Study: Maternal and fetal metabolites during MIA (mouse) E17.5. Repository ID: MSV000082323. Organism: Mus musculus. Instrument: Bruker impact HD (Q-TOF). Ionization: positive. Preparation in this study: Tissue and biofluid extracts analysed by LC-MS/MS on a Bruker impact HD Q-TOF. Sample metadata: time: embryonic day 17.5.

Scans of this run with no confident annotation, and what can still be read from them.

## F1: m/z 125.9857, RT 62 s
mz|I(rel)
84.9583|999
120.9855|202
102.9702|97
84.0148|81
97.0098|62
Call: Reads as calcium adduct ion (CaC3H4NO2+). (p = 0.89)

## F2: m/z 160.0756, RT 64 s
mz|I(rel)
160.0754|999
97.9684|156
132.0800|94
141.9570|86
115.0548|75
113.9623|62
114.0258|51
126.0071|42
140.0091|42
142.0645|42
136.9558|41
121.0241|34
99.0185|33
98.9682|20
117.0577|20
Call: Ion C10H10NO+, likely [M+H]+ of C10H9NO; structure open.

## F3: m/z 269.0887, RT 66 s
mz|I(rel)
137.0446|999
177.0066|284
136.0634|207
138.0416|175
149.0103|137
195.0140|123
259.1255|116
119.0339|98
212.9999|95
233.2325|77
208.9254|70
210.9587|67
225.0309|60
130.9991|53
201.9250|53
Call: Tentatively Inosine, O=c1nc[nH]c2c1ncn2C1OC(CO)C(O)C1O (C10H12N4O5, [M+H]+). Likely class: Purine nucleosides. (p = 0.65).
Chance of each structure for C10H12N4O5 [M+H]+: 0.65 Inosine, O=c1nc[nH]c2c1ncn2C1OC(CO)C(O)C1O; 0.15 Allopurinol riboside, OCC1OC(n2ncc3c(O)ncnc32)C(O)C1O; 0.20 something else

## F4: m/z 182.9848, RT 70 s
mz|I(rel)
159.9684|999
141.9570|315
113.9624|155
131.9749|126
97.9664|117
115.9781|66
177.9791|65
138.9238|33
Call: Reads as inorganic or metal-containing ion. (p = 0.80)

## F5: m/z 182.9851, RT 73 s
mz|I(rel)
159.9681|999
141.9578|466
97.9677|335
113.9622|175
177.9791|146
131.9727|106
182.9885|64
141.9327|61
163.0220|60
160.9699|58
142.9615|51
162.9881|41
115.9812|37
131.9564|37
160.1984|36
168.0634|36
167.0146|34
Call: Reads as inorganic or metal-containing ion. (p = 0.80)

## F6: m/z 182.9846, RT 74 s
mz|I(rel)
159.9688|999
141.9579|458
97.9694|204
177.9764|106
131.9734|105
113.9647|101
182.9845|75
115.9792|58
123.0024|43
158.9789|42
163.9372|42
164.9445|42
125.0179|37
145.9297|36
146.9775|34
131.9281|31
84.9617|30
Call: Reads as inorganic or metal-containing ion. (p = 0.80)

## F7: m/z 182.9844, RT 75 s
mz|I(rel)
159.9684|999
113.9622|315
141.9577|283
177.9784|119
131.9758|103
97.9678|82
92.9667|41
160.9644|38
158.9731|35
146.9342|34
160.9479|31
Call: Reads as inorganic or metal-containing ion. (p = 0.80)

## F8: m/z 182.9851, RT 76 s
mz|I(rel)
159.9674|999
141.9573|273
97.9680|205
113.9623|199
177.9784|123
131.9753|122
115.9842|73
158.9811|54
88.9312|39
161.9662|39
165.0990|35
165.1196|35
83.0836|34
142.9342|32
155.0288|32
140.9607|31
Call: Reads as inorganic or metal-containing ion. (p = 0.80)

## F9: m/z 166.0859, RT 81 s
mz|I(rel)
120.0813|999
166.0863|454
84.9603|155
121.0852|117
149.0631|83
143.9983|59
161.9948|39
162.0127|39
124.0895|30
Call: Tentative composition C9H12NO2+. A better scan would help confirm this. (p = 0.86).
Chance of each structure: 0.24 Cinnamic acid, O=C(O)C=Cc1ccccc1 as [M+NH4]+; 0.06 Phenylalanine, NC(Cc1ccccc1)C(=O)O as [M+H]+; 0.70 something else
Assigned peaks: m/z 120.0813 C8H10N+; m/z 166.0863 precursor

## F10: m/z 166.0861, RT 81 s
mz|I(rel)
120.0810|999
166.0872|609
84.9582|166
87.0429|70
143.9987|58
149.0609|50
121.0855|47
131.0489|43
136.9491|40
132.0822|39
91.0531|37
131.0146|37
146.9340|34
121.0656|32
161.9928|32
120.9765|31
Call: Tentative composition C9H12NO2+. A better scan would help confirm this. (p = 0.90).
Chance of each structure: 0.24 Cinnamic acid, O=C(O)C=Cc1ccccc1 as [M+NH4]+; 0.06 Phenylalanine, NC(Cc1ccccc1)C(=O)O as [M+H]+; 0.70 something else
Assigned peaks: m/z 87.0429 C4H7O2+; m/z 120.0810 C8H10N+; m/z 131.0489 C9H7O+; m/z 149.0609 C9H9O2+; m/z 166.0872 precursor

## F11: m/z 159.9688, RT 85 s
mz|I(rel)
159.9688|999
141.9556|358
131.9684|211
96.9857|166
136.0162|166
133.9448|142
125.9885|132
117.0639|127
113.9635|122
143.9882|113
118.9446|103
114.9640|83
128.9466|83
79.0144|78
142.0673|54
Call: Tentative composition C4H2NO4S+. A better scan would help confirm this.

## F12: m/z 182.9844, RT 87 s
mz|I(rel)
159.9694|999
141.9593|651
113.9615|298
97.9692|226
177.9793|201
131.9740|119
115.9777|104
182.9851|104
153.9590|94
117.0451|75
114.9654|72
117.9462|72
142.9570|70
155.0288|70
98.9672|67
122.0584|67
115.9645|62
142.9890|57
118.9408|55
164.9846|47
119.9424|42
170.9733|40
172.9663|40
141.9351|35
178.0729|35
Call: Reads as inorganic or metal-containing ion. (p = 0.80)

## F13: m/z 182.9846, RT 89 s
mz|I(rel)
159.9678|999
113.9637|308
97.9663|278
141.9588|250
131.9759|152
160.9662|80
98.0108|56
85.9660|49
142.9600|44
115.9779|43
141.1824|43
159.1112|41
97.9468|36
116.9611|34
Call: Reads as inorganic or metal-containing ion. (p = 0.80)

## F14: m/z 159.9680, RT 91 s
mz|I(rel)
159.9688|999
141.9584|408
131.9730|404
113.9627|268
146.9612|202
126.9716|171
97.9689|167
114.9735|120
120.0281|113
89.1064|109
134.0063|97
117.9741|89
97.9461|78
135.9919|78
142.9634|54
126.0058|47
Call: Reads as inorganic or metal-containing ion. A better scan would help confirm this. (p = 0.63)

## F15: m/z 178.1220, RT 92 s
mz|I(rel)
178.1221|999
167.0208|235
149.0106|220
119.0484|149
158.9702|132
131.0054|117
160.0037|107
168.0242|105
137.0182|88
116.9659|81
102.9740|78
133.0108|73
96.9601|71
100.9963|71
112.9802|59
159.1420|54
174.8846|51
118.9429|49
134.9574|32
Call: Tentative composition C11H16NO+. A better scan would help confirm this.

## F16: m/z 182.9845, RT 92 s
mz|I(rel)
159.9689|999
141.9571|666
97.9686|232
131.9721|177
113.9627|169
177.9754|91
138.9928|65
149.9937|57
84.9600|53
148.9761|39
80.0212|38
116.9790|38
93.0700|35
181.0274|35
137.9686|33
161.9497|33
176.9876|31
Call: Reads as inorganic or metal-containing ion. (p = 0.80)

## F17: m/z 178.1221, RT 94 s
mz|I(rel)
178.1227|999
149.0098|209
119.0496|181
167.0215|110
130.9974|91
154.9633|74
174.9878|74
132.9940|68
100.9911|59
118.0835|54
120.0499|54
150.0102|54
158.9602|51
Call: The ion is C11H16NO+. A better scan would help confirm this.

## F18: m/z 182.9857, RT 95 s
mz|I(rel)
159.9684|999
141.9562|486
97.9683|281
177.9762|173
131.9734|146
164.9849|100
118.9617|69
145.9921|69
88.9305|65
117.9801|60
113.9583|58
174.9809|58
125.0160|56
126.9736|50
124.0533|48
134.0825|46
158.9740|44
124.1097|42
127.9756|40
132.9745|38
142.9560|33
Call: Reads as inorganic or metal-containing ion. (p = 0.80)

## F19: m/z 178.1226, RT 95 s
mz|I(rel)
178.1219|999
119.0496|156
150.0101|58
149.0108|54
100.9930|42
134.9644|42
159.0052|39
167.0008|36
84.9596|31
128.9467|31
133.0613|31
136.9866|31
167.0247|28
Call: Tentative composition C11H16NO+.
